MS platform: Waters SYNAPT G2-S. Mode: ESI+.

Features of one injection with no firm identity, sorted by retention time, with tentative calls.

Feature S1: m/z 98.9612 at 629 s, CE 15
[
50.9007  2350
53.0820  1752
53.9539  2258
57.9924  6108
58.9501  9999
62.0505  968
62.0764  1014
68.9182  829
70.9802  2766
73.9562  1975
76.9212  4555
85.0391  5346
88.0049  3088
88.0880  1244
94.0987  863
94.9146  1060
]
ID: No formula scored well. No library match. The spectrum may be mixed.

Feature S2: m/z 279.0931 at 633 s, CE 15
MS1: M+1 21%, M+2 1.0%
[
71.9395  503
105.0315  815
119.0854  360
129.8821  431
133.0156  1031
147.0358  1175
151.9032  503
156.8922  1362
159.0377  575
161.8949  743
169.9317  503
170.0287  959
171.0309  452
171.0358  1178
173.0521  3281
183.0352  1750
197.0477  1390
201.0455  9999 "C12H10OP+ (loss of C6H6)"
202.0499  4460
213.8921  1007
224.0969  623
233.9405  600
236.1062  815
237.0751  1031
249.0352  1462
253.2626  983
265.1304  1847
279.0924  8944 "C18H16OP+ (precursor)"
]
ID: Tentatively Triphenylphosphine oxide, O=P(c1ccccc1)(c1ccccc1)c1ccccc1 (C18H15OP, [M+H]+). Likely class: Benzene and substituted derivatives.
Ranked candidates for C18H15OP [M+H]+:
Triphenylphosphine oxide, O=P(c1ccccc1)(c1ccccc1)c1ccccc1: 0.62
something else: 0.38

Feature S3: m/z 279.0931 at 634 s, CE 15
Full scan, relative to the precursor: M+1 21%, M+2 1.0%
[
65.0189  607
72.9368  352
89.0400  280
91.0530  798
115.0539  243
115.9651  297
134.0246  352
142.0781  311
152.0643  230
155.0887  460
173.0511  3386
184.0378  500
185.0808  352
190.9318  257
196.1197  257
200.1485  392
201.0463  9999 "C12H10OP+ (loss of C6H6)"
201.2448  257
202.0466  637
202.0507  239
203.0843  311
210.9233  392
230.0999  324
239.1350  406
241.0645  216
245.1821  608
261.1653  406
279.0940  2433 "C18H16OP+ (precursor)"
]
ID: Tentatively Triphenylphosphine oxide, O=P(c1ccccc1)(c1ccccc1)c1ccccc1 (C18H15OP, [M+H]+).
Ranked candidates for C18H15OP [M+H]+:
Triphenylphosphine oxide, O=P(c1ccccc1)(c1ccccc1)c1ccccc1: 0.68
something else: 0.32
